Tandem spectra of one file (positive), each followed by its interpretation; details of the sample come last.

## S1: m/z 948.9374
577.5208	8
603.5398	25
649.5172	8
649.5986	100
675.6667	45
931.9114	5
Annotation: Best ion formula, uncertain: C61H122NO5+. Likely class: Glycerolipids. A better scan would help confirm this. (p = 0.86). RT = 12.1 min.
Peak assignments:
  675.6667: C45H87O3+

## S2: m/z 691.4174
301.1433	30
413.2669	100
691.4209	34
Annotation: Best ion formula, uncertain: C40H60NaO8+. A better scan would help confirm this. (p = 0.86). RT = 12.2 min.
Peak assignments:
  301.1433: C18H21O4+
  691.4209: C40H60NaO8+ (precursor)

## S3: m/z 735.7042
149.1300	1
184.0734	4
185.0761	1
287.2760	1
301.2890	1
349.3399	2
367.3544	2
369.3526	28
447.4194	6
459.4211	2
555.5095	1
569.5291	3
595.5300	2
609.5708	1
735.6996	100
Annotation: Likely the lipid CE 24:1 (C51H90O2, [M+H]+). (p = 0.71). RT = 11.9 min.
Peak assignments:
  301.2890: C22H37+
  367.3544: C24H47O2+
  369.3526: C27H45+
  447.4194: C30H55O2+
  459.4211: C31H55O2+
  555.5095: C38H67O2+
  569.5291: C39H69O2+
  735.6996: C51H91O2+ (precursor)

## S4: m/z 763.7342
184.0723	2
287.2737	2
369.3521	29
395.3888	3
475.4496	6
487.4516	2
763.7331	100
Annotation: Likely the lipid CE 26:1 (C53H94O2, [M+H]+). (p = 0.82). RT = 12.3 min.
Peak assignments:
  287.2737: C21H35+
  369.3521: C27H45+
  395.3888: C26H51O2+
  475.4496: C32H59O2+
  487.4516: C33H59O2+
  763.7331: C53H95O2+ (precursor)

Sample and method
Species: Homo sapiens
Study design: Lipidomics of HuH-7_Lok liver cells with stable overexpression of NAFLD-associated genes (TM6SF2 wild type and E167K variant) or antisense knockdown, grown in delipidated serum medium and loaded with oleic acid. The design compares variant and wild-type overexpression with vector controls, and knockdown with scrambled controls.
Run details: material: cells; method: positive mode QTOF; strain: HuH-7_Lok; treatment: BSA-oleic acid; time: 24 hours; genotype: LOC antisense knockdown; dose: 200 uM; medium: delipidated serum DMEM
Data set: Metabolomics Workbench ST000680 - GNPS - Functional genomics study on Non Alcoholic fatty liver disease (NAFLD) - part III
